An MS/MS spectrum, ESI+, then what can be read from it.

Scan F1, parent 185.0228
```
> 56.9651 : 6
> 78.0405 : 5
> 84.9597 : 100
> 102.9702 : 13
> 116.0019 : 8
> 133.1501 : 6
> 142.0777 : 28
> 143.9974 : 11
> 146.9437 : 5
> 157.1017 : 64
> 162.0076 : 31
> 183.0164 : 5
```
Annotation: Likely inorganic or metal-containing ion. RT 5.5 min.

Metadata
MS platform: Q Exactive
Run type: blank
Data set: SEED - Saliva Dataset
MassIVE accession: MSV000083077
